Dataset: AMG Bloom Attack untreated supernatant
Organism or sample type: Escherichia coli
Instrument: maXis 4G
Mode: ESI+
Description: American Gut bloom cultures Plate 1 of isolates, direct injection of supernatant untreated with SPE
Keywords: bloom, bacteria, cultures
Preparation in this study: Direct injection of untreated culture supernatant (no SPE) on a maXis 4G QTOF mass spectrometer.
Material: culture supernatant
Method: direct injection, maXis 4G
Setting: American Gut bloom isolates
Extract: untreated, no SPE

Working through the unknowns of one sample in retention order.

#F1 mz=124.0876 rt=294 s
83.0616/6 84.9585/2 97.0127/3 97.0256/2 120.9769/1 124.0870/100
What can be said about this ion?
Tentative composition C6H10N3+.

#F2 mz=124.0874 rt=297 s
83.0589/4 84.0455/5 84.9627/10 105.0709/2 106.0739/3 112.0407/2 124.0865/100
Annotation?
Ion formula C6H10N3+; adduct and structure open. A better scan would help confirm this.

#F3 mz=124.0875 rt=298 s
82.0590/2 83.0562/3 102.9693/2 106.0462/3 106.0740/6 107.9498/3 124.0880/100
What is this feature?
Ion formula C6H10N3+; adduct and structure open. A better scan would help confirm this.

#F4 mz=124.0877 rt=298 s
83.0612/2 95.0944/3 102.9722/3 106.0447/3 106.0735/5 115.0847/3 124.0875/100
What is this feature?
Tentative composition C6H10N3+. A better scan would help confirm this.

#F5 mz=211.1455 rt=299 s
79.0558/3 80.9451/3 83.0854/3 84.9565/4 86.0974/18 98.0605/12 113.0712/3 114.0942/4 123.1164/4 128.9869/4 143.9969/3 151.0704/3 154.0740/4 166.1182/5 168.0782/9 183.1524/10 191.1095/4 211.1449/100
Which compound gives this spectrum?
Tentative composition C11H19N2O2+.

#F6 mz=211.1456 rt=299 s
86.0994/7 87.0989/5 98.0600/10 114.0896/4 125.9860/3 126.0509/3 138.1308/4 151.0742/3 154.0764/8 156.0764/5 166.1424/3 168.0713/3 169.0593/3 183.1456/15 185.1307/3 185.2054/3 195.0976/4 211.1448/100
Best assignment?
Tentative composition C11H19N2O2+.

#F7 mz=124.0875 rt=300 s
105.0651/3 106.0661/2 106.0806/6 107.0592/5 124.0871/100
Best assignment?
Tentative composition C6H10N3+. A better scan would help confirm this.

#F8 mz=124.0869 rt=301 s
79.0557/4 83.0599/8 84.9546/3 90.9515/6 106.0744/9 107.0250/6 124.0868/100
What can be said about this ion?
Tentative composition C6H10N3+.

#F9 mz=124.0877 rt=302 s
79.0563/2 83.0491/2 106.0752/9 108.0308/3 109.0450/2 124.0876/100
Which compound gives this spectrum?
Tentative composition C6H10N3+.

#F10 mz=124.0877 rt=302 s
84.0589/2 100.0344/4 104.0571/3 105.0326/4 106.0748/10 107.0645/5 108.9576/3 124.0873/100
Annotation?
Ion formula C6H10N3+; adduct and structure open. A better scan would help confirm this.

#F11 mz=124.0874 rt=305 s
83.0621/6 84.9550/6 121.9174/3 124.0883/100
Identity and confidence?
Ion formula C6H10N3+; adduct and structure open. A better scan would help confirm this.

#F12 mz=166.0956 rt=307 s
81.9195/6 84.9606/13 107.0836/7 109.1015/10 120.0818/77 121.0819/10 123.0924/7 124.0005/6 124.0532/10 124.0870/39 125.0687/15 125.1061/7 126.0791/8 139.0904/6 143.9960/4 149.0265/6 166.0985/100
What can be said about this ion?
Small ions: 124.0870 C6H10N3+.

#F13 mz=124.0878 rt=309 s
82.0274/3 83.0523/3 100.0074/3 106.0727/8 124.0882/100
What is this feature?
Tentative composition C6H10N3+. A better scan would help confirm this.

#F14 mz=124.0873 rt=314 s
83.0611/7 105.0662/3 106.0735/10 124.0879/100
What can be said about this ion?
Ion formula C6H10N3+; adduct and structure open. A better scan would help confirm this.

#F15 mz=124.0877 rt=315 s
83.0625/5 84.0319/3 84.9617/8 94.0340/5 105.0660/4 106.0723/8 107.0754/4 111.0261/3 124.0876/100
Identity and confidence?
Ion formula C6H10N3+; adduct and structure open. A better scan would help confirm this.
